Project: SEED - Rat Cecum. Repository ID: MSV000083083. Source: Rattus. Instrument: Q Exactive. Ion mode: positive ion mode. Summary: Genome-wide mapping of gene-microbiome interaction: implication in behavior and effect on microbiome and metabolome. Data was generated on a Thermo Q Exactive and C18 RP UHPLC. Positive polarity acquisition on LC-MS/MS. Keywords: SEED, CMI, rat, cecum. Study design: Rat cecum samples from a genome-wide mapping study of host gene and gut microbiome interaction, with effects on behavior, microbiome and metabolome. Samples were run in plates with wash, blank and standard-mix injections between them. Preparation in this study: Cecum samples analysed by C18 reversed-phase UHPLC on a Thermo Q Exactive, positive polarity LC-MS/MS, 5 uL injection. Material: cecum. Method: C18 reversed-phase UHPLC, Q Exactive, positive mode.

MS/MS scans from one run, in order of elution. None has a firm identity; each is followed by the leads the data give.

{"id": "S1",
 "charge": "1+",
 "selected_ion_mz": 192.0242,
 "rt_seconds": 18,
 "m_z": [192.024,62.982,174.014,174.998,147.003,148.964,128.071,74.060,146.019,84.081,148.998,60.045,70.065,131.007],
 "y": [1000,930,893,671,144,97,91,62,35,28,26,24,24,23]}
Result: Precursor loses NH3 to 174.998, H2O to 174.014, CH3NO to 147.003, C5H7NO3 to 62.982. Formula: undetermined. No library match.

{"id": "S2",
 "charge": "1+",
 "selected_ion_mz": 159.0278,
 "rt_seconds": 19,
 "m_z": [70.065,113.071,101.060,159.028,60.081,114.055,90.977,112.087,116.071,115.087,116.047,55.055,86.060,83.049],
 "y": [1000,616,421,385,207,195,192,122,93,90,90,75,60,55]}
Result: Likely inorganic or metal-containing ion. This scan alone may not settle the call.

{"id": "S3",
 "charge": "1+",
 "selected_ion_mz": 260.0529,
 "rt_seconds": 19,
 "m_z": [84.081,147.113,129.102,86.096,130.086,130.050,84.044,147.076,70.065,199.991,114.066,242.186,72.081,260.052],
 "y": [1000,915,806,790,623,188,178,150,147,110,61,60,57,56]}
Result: Best ion formula, uncertain: C11H11NNaO5+. Another ion of the same compound would help confirm this. Some main peaks are unassigned, so the spectrum may be mixed.

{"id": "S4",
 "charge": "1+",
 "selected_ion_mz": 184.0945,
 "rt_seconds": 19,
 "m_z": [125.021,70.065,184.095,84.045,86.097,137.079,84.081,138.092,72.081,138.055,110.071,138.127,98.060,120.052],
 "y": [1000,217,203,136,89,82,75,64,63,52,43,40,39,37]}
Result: Tentatively Carnitine, C[N+](C)(C)CC(O)CC(=O)O (C7H15NO3, [M+Na]+).
Peak assignments: 70.065 C4H8N+ (loss of C3H7NaO3) | 72.081 C4H10N+ (loss of C3H5NaO3) | 84.045 C4H6NO+ (loss of C3H9NaO2) | 84.081 C5H10N+ (loss of C2H5NaO3) | 86.097 C5H12N+ (loss of C2H3NaO3) | 125.021 C4H6NaO3+ (loss of C3H9N) | 184.095 precursor
Structure candidates for C7H16NO3 [M+Na]+, most likely first: Carnitine, C[N+](C)(C)CC(O)CC(=O)O 0.58 | something else 0.42

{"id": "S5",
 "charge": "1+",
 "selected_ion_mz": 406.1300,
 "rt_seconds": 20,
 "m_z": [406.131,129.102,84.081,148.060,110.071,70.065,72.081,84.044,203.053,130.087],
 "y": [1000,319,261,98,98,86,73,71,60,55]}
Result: Best ion formula, uncertain: C14H25NNaO11+. This scan alone may not settle the call.
Peak assignments: 70.065 C4H8N+ | 72.081 C4H10N+ | 84.044 C4H6NO+ | 84.081 C5H10N+ | 130.087 C6H12NO2+ | 148.060 C5H10NO4+ | 203.053 C6H12NaO6+ | 406.131 precursor

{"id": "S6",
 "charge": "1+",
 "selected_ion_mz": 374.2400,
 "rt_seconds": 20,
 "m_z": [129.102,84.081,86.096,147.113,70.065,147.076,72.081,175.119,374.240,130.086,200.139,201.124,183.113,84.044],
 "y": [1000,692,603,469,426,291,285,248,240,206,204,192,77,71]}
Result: [M+H]+ of C16H31N5O5; a weak lead is asparagylleucyllysine, CC(C)CC(NC(=O)C(N)CC(N)=O)C(=O)NC(CCCCN)C(=O)O or something close to it. Class: Polypeptides.
Peak assignments: 70.065 C4H8N+ | 72.081 C4H10N+ | 84.044 C4H6NO+ | 84.081 C5H10N+ | 86.096 C5H12N+ | 129.102 C6H13N2O+ | 130.086 C6H12NO2+ | 147.076 C5H11N2O3+ | 147.113 C6H15N2O2+ | 175.119 C6H15N4O2+ (loss of C10H17NO3) | 183.113 C9H15N2O2+ (loss of C7H17N3O3) | 200.139 C9H18N3O2+ (loss of C7H14N2O3) | 201.124 C9H17N2O3+ (loss of C7H15N3O2) | 374.240 precursor
Structure candidates for C16H31N5O5 [M+H]+, most likely first: asparagylleucyllysine, CC(C)CC(NC(=O)C(N)CC(N)=O)C(=O)NC(CCCCN)C(=O)O 0.21 | asparagylisoleucyllysine, CCC(C)C(NC(=O)C(N)CC(N)=O)C(=O)NC(CCCCN)C(=O)O 0.07 | something else 0.72

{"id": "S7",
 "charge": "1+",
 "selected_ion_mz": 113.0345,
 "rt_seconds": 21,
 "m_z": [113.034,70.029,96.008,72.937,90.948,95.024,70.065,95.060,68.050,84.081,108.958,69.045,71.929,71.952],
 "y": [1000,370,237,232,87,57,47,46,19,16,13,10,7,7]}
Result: [M+H]+ of C4H4N2O2, probably Uracil, O=c1cc[nH]c(=O)[nH]1. Class: Diazines.
Peak assignments: 70.029 C3H4NO+ (loss of HNCO) | 95.024 C4H3N2O+ (loss of H2O) | 96.008 C4H2NO2+ (loss of NH3) | 113.034 precursor
Structure candidates for C4H4N2O2 [M+H]+, most likely first: Uracil, O=c1cc[nH]c(=O)[nH]1 0.79 | something else 0.21

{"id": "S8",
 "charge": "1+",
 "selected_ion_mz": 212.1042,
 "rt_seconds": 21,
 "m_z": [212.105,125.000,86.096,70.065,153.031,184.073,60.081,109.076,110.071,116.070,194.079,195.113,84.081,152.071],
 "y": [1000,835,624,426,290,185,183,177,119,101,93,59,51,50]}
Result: [M]+ of C7H19NO4P, probably 2-[ethoxy(hydroxy)phosphoryl]oxyethyl-trimethylazanium, CCOP(=O)(O)OCC[N+](C)(C)C.
Peak assignments: 60.081 C3H10N+ protonated trimethylamine | 70.065 C4H8N+ (loss of C3H11O4P) | 84.081 C5H10N+ (loss of C2H9O4P) | 86.096 C5H12N+ (loss of C2H7O4P) | 125.000 C2H6O4P+ (loss of C5H13N) | 153.031 C4H10O4P+ (loss of C3H9N) | 184.073 C5H15NO4P+ phosphocholine head group | 212.105 precursor
Structure candidates for C7H19NO4P [M]+, most likely first: 2-[ethoxy(hydroxy)phosphoryl]oxyethyl-trimethylazanium, CCOP(=O)(O)OCC[N+](C)(C)C 0.74 | something else 0.26

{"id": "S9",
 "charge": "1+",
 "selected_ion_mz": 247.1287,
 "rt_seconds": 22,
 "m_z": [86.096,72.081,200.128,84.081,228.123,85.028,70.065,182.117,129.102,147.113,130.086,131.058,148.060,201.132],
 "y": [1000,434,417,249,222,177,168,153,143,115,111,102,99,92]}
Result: [M+H]+ of C10H18N2O5; a weak lead is aspartylleucine, CC(C)CC(NC(=O)C(N)CC(=O)O)C(=O)O or something close to it. Class: Carboxylic acids and derivatives.
Peak assignments: 70.065 C4H8N+ (loss of C6H11NO5) | 72.081 C4H10N+ (loss of C6H9NO5) | 84.081 C5H10N+ (loss of C5H9NO5) | 85.028 C4H5O2+ (loss of C6H14N2O3) | 86.096 C5H12N+ (loss of C5H7NO5) | 129.102 C6H13N2O+ (loss of C4H6O4) | 130.086 C6H12NO2+ (loss of C4H7NO3) | 147.113 C6H15N2O2+ (loss of C4H4O3) | 148.060 C5H10NO4+ (loss of C5H9NO)

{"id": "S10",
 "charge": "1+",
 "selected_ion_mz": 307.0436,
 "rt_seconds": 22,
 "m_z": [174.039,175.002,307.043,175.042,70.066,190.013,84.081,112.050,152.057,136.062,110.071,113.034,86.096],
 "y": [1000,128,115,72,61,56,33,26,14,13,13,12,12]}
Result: Tentatively Inosine, O=c1nc[nH]c2c1ncn2C1OC(CO)C(O)C1O (C10H12N4O5, [M+K]+).
Peak assignments: 70.066 C4H8N+ | 174.039 C4H6N4O4+• | 175.002 C5H4KN4O+ (loss of C5H8O4) | 307.043 precursor

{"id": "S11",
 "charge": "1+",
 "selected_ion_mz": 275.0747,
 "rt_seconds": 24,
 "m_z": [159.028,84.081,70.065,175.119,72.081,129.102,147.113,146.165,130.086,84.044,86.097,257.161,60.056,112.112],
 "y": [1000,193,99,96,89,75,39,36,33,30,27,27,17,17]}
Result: [M+Na]+ of C10H12N4O4, probably Deoxyinosine, O=c1[nH]cnc2c1ncn2C1CC(O)C(CO)O1. Class: Purine nucleosides.
Peak assignments: 70.065 C4H8N+ | 72.081 C4H10N+ | 84.081 C5H10N+ (loss of C5H2N3NaO4) | 159.028 C5H4N4NaO+ (loss of C5H8O3)
Structure candidates for C10H12N4O4 [M+Na]+, most likely first: Deoxyinosine, O=c1[nH]cnc2c1ncn2C1CC(O)C(CO)O1 0.74 | something else 0.26

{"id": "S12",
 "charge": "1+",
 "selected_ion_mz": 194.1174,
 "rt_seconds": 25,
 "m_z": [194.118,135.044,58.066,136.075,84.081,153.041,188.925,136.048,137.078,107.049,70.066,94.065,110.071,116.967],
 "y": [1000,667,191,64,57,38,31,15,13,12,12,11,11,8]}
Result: Tentatively (4-carboxyphenyl)methyl-trimethylazanium, C[N+](C)(C)Cc1ccc(C(=O)O)cc1 (C11H16NO2, [M]+).
Peak assignments: 58.066 C3H8N+ (loss of C8H8O2) | 84.081 C5H10N+ (loss of C6H6O2) | 135.044 C8H7O2+ (loss of C3H9N) | 136.075 C8H10NO+ (loss of C3H6O) | 194.118 precursor
Structure candidates for C11H16NO2 [M]+, most likely first: (4-carboxyphenyl)methyl-trimethylazanium, C[N+](C)(C)Cc1ccc(C(=O)O)cc1 0.56 | (3-carboxyphenyl)methyl-trimethylazanium, C[N+](C)(C)Cc1cccc(C(=O)O)c1 0.06 | something else 0.38

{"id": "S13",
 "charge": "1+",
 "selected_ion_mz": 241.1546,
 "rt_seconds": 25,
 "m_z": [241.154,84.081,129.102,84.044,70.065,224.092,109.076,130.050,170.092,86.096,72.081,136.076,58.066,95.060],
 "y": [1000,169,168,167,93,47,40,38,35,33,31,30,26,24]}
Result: Best ion formula, uncertain: C12H21N2O3+. This scan alone may not settle the call.
Peak assignments: 58.066 C3H8N+ (loss of C9H13NO3) | 70.065 C4H8N+ (loss of C8H13NO3) | 72.081 C4H10N+ (loss of C8H11NO3) | 84.044 C4H6NO+ (loss of C8H15NO2) | 84.081 C5H10N+ (loss of C7H11NO3) | 86.096 C5H12N+ (loss of C7H9NO3) | 95.060 C5H7N2+ (loss of C7H14O3) | 109.076 C6H9N2+ (loss of C6H12O3) | 129.102 C6H13N2O+ (loss of C6H8O2) | 130.050 C5H8NO3+ (loss of C7H13N) | 136.076 C8H10NO+ (loss of C4H11NO2) | 241.154 precursor

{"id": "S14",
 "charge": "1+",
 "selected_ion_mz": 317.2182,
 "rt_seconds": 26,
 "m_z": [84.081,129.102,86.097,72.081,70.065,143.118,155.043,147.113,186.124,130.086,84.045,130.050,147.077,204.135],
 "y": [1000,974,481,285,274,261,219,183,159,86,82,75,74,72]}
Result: [M+H]+ of C14H28N4O4; a weak lead is isoleucylglycyllysine, CCC(C)C(N)C(=O)NCC(=O)NC(CCCCN)C(=O)O or something close to it. Class: Polypeptides.
Peak assignments: 70.065 C4H8N+ | 72.081 C4H10N+ | 84.045 C4H6NO+ | 84.081 C5H10N+ | 86.097 C5H12N+ | 129.102 C6H13N2O+ (loss of C8H16N2O3) | 130.050 C5H8NO3+ (loss of C9H21N3O) | 130.086 C6H12NO2+ (loss of C8H17N3O2) | 143.118 C7H15N2O+ (loss of C7H14N2O3) | 147.077 C5H11N2O3+ (loss of C9H18N2O) | 147.113 C6H15N2O2+ (loss of C8H14N2O2) | 186.124 C8H16N3O2+ (loss of C6H13NO2) | 204.135 C8H18N3O3+ (loss of C6H11NO)
Structure candidates for C14H28N4O4 [M+H]+, most likely first: leucylglycyllysine, CC(C)CC(N)C(=O)NCC(=O)NC(CCCCN)C(=O)O 0.15 | isoleucylglycyllysine, CCC(C)C(N)C(=O)NCC(=O)NC(CCCCN)C(=O)O 0.06 | something else 0.79

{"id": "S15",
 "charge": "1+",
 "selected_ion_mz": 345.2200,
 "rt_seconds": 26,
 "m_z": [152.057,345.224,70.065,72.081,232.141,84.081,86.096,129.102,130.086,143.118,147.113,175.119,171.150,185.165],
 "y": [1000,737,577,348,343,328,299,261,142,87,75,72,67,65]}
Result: By mass alone: 171.150 C9H19N2O+, 147.113 C6H15N2O2+, 143.118 C7H15N2O+, 130.086 C6H12NO2+, 129.102 C6H13N2O+, 86.096 C5H12N+, 84.081 C5H10N+, 72.081 C4H10N+, 70.065 C4H8N+. Often a marker: 86.096 (leucine or isoleucine immonium), 84.081 (lysine or pipecolate immonium), 70.065 (proline immonium); isomers are possible. Formula: undetermined. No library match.

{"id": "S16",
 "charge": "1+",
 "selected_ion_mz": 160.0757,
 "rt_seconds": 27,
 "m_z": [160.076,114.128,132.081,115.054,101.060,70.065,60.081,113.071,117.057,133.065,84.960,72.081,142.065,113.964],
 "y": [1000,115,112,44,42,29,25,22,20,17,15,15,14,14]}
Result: Best ion formula, uncertain: C10H10NO+.

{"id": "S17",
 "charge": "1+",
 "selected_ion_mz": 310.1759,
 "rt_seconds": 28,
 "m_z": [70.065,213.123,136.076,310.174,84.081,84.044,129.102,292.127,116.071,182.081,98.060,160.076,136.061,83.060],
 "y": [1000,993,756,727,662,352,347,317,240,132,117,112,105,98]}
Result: [M+H]+ of C15H23N3O4; a weak lead is Pro-Pro-Pro, O=C(O)C1CCCN1C(=O)C1CCCN1C(=O)C1CCCN1 or something close to it. Class: Polypeptides.
Peak assignments: 70.065 C4H8N+ | 83.060 C4H7N2+ | 84.044 C4H6NO+ | 84.081 C5H10N+ | 98.060 C5H8NO+ | 116.071 C5H10NO2+ (loss of C10H14N2O2) | 129.102 C6H13N2O+ (loss of C9H11NO3) | 136.061 C4H10NO4+ (loss of C11H14N2) | 136.076 C8H10NO+ (loss of C7H14N2O3) | 160.076 C10H10NO+ (loss of C5H14N2O3) | 182.081 C9H12NO3+ (loss of C6H12N2O) | 213.123 C10H17N2O3+ (loss of C5H7NO) | 310.174 precursor
Structure candidates for C15H23N3O4 [M+H]+, most likely first: Pro-Pro-Pro, O=C(O)C1CCCN1C(=O)C1CCCN1C(=O)C1CCCN1 0.69 | something else 0.31

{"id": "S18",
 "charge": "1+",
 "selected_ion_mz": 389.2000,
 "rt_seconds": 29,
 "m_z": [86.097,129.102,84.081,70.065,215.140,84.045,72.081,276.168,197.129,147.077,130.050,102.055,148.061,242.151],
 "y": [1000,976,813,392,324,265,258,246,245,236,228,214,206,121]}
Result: By mass alone: 130.050 C5H8NO3+, 129.102 C6H13N2O+, 102.055 C4H8NO2+, 86.097 C5H12N+, 84.081 C5H10N+, 84.045 C4H6NO+, 72.081 C4H10N+, 70.065 C4H8N+. Often a marker: 86.097 (leucine or isoleucine immonium), 84.081 (lysine or pipecolate immonium), 84.045 (glutamate or glutamine fragment); isomers are possible. Formula: undetermined. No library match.

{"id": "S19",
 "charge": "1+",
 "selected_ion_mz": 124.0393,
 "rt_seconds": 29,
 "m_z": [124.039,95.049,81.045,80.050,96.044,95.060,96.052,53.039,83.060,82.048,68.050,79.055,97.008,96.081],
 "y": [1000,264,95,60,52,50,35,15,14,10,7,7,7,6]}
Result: The ion is C6H6NO2+.

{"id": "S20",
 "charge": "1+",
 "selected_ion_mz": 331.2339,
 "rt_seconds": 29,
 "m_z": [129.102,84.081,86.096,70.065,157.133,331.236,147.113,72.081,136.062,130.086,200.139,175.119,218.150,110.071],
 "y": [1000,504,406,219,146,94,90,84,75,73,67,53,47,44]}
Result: [M+H]+ of C15H30N4O4; a weak lead is alanylisoleucyllysine, CCC(C)C(NC(=O)C(C)N)C(=O)NC(CCCCN)C(=O)O or something close to it. Class: Polypeptides.
Peak assignments: 70.065 C4H8N+ | 72.081 C4H10N+ | 84.081 C5H10N+ | 86.096 C5H12N+ | 110.071 C5H8N3+ | 129.102 C6H13N2O+ | 130.086 C6H12NO2+ | 147.113 C6H15N2O2+ (loss of C9H16N2O2) | 157.133 C8H17N2O+ (loss of C7H14N2O3) | 175.119 C6H15N4O2+ (loss of C9H16O2) | 200.139 C9H18N3O2+ (loss of C6H13NO2) | 218.150 C9H20N3O3+ (loss of C6H11NO) | 331.236 precursor

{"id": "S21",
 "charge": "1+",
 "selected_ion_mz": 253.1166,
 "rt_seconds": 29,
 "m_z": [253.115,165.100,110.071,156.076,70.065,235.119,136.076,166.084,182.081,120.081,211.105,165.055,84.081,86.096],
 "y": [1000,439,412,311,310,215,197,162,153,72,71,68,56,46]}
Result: Best ion formula, uncertain: C10H18N2NaO4+.
Peak assignments: 70.065 C4H8N+ (loss of C6H10NNaO4) | 84.081 C5H10N+ (loss of C5H8NNaO4) | 86.096 C5H12N+ (loss of C5H6NNaO4) | 120.081 C8H10N+ (loss of C2H8NNaO4) | 136.076 C8H10NO+ (loss of C2H8NNaO3) | 165.055 C9H9O3+ (loss of CH9N2NaO) | 165.100 C7H14N2NaO+ (loss of C3H4O3) | 166.084 C7H13NNaO2+ (loss of C3H5NO2) | 182.081 C9H12NO3+ (loss of CH6NNaO) | 211.105 C8H16N2NaO3+ (loss of C2H2O) | 253.115 precursor
Structure candidates for C10H18N2O4 [M+Na]+, most likely first: N,N'-Diacetyl-lysine, CC(=O)NCCCCC(NC(C)=O)C(=O)O 0.44 | something else 0.56

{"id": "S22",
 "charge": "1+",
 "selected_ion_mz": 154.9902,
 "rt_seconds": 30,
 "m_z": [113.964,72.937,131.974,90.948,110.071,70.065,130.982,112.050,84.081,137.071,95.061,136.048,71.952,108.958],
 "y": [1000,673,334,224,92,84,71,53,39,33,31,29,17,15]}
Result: Likely inorganic or metal-containing ion.

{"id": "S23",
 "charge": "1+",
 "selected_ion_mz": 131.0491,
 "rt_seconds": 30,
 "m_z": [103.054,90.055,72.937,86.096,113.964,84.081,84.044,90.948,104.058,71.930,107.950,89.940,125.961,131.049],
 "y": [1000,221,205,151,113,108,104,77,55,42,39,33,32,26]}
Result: Precursor loses CO to 103.054. By mass alone: 103.054 C8H7+, 84.081 C5H10N+. Formula: undetermined. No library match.

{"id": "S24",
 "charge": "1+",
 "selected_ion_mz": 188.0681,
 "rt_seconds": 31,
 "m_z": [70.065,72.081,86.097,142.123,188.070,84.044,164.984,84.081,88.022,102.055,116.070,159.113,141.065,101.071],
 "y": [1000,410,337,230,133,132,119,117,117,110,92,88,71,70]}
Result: Best ion formula, uncertain: C9H11NNaO2+. Possibly formed in the source.
Peak assignments: 70.065 C4H8N+ (loss of C5H3NaO2) | 84.044 C4H6NO+ (loss of C5H5NaO) | 84.081 C5H10N+ (loss of C4HNaO2) | 102.055 C4H8NO2+ (loss of C5H3Na) | 116.070 C5H10NO2+ (loss of C4HNa) | 188.070 precursor

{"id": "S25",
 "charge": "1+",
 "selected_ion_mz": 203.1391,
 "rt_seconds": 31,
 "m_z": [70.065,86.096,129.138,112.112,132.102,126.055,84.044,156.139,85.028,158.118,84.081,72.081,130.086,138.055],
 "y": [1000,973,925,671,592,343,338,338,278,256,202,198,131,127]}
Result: Ion C9H19N2O3+, likely [M+H]+ of C9H18N2O3; structure open. Class: Carboxylic acids and derivatives.
Peak assignments: 70.065 C4H8N+ (loss of C5H11NO3) | 72.081 C4H10N+ (loss of C5H9NO3) | 84.044 C4H6NO+ (loss of C5H13NO2) | 84.081 C5H10N+ (loss of C4H9NO3) | 85.028 C4H5O2+ (loss of C5H14N2O) | 86.096 C5H12N+ (loss of C4H7NO3) | 112.112 C7H14N+ (loss of C2H5NO3) | 126.055 C6H8NO2+ (loss of C3H11NO) | 129.138 C7H17N2+ (loss of C2H2O3) | 130.086 C6H12NO2+ (loss of C3H7NO) | 132.102 C6H14NO2+ (loss of C3H5NO) | 158.118 C8H16NO2+ (loss of CH3NO)

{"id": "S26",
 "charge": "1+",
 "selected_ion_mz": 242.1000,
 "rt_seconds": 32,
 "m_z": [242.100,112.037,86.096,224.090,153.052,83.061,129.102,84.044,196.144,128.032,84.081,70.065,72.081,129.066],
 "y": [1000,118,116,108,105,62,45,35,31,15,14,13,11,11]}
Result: [M+Na]+ of C9H17NO5, probably pantothenic acid, CC(C)(CO)C(O)C(=O)NCCC(=O)O. Class: Organooxygen compounds.
Peak assignments: 70.065 C4H8N+ (loss of C5H9NaO5) | 72.081 C4H10N+ (loss of C5H7NaO5) | 84.044 C4H6NO+ (loss of C5H11NaO4) | 84.081 C5H10N+ (loss of C4H7NaO5) | 86.096 C5H12N+ (loss of C4H5NaO5) | 112.037 C3H7NNaO2+ (loss of C6H10O3) | 128.032 C3H7NNaO3+ (loss of C6H10O2) | 153.052 C6H10NaO3+ (loss of C3H7NO2) | 224.090 C9H15NNaO4+ (loss of H2O) | 242.100 precursor
Structure candidates for C9H17NO5 [M+Na]+, most likely first: pantothenic acid, CC(C)(CO)C(O)C(=O)NCCC(=O)O 0.87 | something else 0.13

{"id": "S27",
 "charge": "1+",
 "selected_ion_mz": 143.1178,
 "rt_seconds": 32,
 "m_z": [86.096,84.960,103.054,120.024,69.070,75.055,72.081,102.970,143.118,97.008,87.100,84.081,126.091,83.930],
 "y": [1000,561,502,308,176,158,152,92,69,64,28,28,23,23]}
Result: Ion C7H15N2O+, likely [M+H]+ of C7H14N2O; structure open.
Peak assignments: 69.070 C5H9+ (loss of C2H6N2O) | 72.081 C4H10N+ (loss of C3H5NO) | 75.055 C2H7N2O+ (loss of C5H8) | 86.096 C5H12N+ (loss of C2H3NO) | 143.118 precursor

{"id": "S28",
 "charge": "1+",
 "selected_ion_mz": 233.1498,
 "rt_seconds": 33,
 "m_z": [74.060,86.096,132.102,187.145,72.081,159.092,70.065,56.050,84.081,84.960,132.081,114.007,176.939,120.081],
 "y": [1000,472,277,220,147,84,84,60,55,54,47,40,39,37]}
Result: Ion C10H21N2O4+, likely [M+H]+ of C10H20N2O4; structure open. Class: Carboxylic acids and derivatives.
Peak assignments: 56.050 C3H6N+ (loss of C7H15NO4) | 70.065 C4H8N+ (loss of C6H13NO4) | 72.081 C4H10N+ (loss of C6H11NO4) | 74.060 C3H8NO+ (loss of C7H13NO3) | 84.081 C5H10N+ (loss of C5H11NO4) | 86.096 C5H12N+ (loss of C5H9NO4) | 132.081 C9H10N+ (loss of CH11NO4) | 132.102 C6H14NO2+ (loss of C4H7NO2) | 187.145 C9H19N2O2+ (loss of CH2O2)
Structure candidates for C10H20N2O4 [M+H]+, most likely first: Threonylleucine, CC(C)CC(NC(=O)C(N)C(C)O)C(=O)O 0.30 | Thr-Ile, CCC(C)C(NC(=O)C(N)C(C)O)C(=O)O 0.10 | something else 0.60

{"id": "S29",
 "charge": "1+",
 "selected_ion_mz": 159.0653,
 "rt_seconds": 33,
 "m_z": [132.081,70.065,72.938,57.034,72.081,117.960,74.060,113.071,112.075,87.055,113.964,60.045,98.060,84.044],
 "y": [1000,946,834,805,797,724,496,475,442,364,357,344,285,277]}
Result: By mass alone: 113.071 C5H9N2O+, 98.060 C5H8NO+, 87.055 C3H7N2O+, 84.044 C4H6NO+, 57.034 C3H5O+. Often a marker: 84.044 (glutamate or glutamine fragment); isomers are possible. Formula: undetermined. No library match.
